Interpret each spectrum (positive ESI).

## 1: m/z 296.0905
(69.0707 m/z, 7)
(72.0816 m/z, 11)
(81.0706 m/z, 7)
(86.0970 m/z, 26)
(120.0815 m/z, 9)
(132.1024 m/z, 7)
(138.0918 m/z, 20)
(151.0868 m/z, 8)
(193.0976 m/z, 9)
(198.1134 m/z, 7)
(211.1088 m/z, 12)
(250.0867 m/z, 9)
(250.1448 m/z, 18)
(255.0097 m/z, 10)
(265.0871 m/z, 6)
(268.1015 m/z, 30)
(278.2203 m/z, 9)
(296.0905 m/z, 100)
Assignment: Composition C15H15NNaO4+; not identified further. Another ion of the same compound would help confirm this. RT 651 s.

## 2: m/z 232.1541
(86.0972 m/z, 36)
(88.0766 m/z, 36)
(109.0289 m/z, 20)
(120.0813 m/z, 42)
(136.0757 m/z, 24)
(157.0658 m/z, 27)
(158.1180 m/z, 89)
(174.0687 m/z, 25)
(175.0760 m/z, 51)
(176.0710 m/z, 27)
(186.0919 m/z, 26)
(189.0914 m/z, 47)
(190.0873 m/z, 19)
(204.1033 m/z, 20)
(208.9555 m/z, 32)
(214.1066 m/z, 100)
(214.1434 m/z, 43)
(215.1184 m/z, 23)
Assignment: Best ion formula, uncertain: C11H22NO4+. This spectrum alone may not be enough to confirm it. RT 652 s.

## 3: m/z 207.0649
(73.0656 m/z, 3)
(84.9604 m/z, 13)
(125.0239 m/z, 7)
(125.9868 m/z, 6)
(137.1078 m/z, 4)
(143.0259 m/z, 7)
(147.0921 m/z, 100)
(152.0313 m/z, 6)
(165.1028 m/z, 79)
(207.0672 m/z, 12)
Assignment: Best ion formula, uncertain: C11H11O4+. This spectrum alone may not be enough to confirm it. RT 651 s.

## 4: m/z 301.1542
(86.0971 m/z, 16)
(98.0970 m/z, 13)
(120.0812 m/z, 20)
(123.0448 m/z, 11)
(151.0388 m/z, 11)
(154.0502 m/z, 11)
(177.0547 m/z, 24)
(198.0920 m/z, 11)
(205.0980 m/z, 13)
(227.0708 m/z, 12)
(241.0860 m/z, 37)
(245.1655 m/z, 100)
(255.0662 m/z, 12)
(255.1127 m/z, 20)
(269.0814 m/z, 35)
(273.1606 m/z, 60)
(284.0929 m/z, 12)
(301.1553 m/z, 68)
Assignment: Best ion formula, uncertain: C17H21N2O3+. Confidence 0.82. RT 650 s.
Peak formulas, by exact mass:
86.0971 C5H12N+
98.0970 C6H12N+
120.0812 C8H10N+
123.0448 C7H7O2+
151.0388 C8H7O3+
154.0502 C7H8NO3+
177.0547 C10H9O3+
198.0920 C13H12NO+
205.0980 C11H13N2O2+ loss of C6H8O
227.0708 C14H11O3+ loss of C3H10N2
245.1655 C15H21N2O+ loss of C2O2
273.1606 C16H21N2O2+ loss of CO
301.1553 C17H21N2O3+ precursor

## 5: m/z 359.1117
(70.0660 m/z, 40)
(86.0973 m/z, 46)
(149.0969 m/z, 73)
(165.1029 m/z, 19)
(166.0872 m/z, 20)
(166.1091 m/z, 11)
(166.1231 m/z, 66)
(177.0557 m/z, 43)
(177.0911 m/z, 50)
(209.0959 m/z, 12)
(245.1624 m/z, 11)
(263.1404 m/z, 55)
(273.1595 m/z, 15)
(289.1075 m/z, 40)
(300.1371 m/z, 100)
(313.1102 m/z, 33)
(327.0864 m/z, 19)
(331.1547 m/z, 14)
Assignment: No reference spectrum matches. Formula: undetermined. Neutral losses: CH4O to 327.0864. By mass alone: 166.1231 C10H16NO+, 165.1029 C9H13N2O+, 149.0969 C10H13O+, 86.0973 C5H12N+, 70.0660 C4H8N+. Possible markers: 86.0973 (leucine or isoleucine immonium), 70.0660 (proline immonium). RT 649 s.

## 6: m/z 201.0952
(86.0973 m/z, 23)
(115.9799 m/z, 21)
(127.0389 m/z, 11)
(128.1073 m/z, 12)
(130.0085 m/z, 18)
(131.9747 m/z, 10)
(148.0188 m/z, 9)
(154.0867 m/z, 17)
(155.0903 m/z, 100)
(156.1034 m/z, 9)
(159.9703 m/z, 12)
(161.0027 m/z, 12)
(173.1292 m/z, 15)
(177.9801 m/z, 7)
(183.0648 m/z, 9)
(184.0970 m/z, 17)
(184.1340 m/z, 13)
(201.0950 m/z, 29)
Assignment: Best ion formula, uncertain: C9H14NO4+. What was isolated is the M+1 isotope of that ion. RT 650 s.

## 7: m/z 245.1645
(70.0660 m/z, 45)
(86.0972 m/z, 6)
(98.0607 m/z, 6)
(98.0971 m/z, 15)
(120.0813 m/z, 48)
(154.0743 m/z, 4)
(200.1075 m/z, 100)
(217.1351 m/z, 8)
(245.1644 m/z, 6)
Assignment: Best ion formula, uncertain: C15H21N2O+. Confidence 0.84. RT 650 s.
Peak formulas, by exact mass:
70.0660 C4H8N+
86.0972 C5H12N+
98.0607 C5H8NO+
98.0971 C6H12N+
120.0813 C8H10N+
200.1075 C13H14NO+ loss of C2H7N
217.1351 C13H17N2O+ loss of C2H4
245.1644 C15H21N2O+ precursor

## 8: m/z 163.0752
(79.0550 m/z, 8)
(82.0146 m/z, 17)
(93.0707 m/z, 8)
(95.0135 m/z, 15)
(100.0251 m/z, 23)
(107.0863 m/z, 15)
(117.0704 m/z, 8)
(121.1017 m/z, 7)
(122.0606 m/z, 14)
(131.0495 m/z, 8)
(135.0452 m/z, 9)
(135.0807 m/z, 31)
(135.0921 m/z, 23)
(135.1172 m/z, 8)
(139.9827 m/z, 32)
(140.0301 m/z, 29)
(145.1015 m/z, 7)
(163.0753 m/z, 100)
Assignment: Composition C10H11O2+; not identified further. RT 650 s.

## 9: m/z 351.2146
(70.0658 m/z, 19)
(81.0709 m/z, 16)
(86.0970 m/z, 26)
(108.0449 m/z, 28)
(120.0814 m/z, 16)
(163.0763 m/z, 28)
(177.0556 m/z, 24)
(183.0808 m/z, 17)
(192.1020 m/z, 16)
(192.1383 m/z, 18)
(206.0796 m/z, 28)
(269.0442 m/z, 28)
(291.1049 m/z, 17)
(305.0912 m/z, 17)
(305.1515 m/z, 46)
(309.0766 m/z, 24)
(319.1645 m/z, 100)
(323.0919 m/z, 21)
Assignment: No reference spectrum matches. Formula: undetermined. By mass alone: 120.0814 C8H10N+, 108.0449 C6H6NO+, 86.0970 C5H12N+, 81.0709 C6H9+, 70.0658 C4H8N+. Possible markers: 120.0814 (phenylalanine immonium), 86.0970 (leucine or isoleucine immonium), 70.0658 (proline immonium). RT 651 s.

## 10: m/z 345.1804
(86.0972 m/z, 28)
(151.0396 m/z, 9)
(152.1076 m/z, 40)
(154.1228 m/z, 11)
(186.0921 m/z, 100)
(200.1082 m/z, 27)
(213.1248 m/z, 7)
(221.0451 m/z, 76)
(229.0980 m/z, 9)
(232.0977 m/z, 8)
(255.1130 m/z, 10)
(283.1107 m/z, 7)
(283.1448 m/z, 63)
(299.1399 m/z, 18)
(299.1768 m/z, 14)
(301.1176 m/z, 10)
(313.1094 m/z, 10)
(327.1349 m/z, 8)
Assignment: C19H25N2O4+; most likely C19H24N2O4 as [M+H]+. No structure assigned. Confidence 0.76. RT 650 s.
Peak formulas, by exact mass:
86.0972 C5H12N+
151.0396 C8H7O3+
152.1076 C9H14NO+
154.1228 C9H16NO+
186.0921 C12H12NO+
200.1082 C13H14NO+
213.1248 C10H17N2O3+
229.0980 C13H13N2O2+
232.0977 C13H14NO3+
255.1130 C15H15N2O2+ loss of C4H10O2
283.1448 C17H19N2O2+ loss of C2H6O2
299.1399 C17H19N2O3+ loss of C2H6O
299.1768 C18H23N2O2+ loss of CH2O2

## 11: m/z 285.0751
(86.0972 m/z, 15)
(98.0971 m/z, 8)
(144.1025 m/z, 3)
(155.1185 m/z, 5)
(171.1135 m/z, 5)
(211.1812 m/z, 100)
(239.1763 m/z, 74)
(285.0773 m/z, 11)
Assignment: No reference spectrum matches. Formula: undetermined. By mass alone: 98.0971 C6H12N+, 86.0972 C5H12N+. Possible markers: 86.0972 (leucine or isoleucine immonium). RT 651 s.

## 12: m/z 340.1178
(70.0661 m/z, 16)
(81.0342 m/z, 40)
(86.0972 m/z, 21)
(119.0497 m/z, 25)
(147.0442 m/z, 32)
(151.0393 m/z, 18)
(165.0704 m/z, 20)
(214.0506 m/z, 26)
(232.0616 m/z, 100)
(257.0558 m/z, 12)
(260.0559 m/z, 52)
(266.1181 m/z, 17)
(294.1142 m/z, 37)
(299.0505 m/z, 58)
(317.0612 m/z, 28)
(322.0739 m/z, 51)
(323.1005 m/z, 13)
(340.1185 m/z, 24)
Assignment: C19H18NO5+; most likely C19H17NO5 as [M+H]+. No structure assigned. Confidence 0.83. RT 651 s.
Peak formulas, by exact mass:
70.0661 C4H8N+
81.0342 C5H5O+
119.0497 C8H7O+
147.0442 C9H7O2+
151.0393 C8H7O3+
165.0704 C13H9+
214.0506 C12H8NO3+
232.0616 C12H10NO4+
260.0559 C13H10NO5+ loss of C6H8
266.1181 C17H16NO2+ loss of C2H2O3
294.1142 C18H16NO3+ loss of CH2O2
340.1185 C19H18NO5+ precursor

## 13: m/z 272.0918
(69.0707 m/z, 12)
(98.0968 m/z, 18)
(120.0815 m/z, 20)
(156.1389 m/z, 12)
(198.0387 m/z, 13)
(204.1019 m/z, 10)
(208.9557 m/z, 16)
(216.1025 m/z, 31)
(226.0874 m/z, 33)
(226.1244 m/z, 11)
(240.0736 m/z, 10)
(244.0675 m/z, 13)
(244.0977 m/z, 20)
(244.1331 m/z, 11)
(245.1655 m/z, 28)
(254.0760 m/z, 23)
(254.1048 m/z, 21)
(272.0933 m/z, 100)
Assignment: Composition C15H14NO4+; not identified further. RT 651 s.

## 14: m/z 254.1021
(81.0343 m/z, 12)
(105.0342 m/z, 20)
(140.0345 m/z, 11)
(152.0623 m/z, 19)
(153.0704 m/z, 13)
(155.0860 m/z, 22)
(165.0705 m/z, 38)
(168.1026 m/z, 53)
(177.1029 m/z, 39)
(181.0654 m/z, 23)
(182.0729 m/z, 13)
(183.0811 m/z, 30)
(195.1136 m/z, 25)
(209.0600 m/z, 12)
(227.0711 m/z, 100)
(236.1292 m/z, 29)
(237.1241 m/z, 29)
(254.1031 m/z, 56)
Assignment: Best ion formula, uncertain: C12H16NO5+. Some main peaks are unassigned, so the spectrum may be mixed. RT 651 s.

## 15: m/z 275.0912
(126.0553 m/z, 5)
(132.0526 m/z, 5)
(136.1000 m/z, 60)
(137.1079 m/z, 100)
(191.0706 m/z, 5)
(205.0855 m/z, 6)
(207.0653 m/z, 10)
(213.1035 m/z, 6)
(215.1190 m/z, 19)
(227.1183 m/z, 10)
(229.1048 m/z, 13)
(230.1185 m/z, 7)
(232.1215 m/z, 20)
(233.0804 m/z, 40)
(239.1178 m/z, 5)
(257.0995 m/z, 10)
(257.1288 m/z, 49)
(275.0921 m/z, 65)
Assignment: Composition C15H15O5+; not identified further. Another ion of the same compound would help confirm this. RT 651 s.

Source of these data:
Source given for the study: cereal vinegar sediment (food)
MS platform: Q Exactive HF-X
Study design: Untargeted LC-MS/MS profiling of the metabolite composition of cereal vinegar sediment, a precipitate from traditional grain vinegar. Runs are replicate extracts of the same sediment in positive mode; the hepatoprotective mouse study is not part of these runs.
Preparation in this study: 100 mg sediment extracted with 80% methanol containing 2-chlorophenylalanine, bead grinding, ultrasonication, centrifugation, 0.22 um filtration. Vanquish UHPLC, HSS T3 column, Q Exactive HF-X, positive mode, DDA HCD.
Sample metadata: material: cereal vinegar sediment; extract: 80% methanol; method: positive mode, HSS T3, Q Exactive HF-X
Project: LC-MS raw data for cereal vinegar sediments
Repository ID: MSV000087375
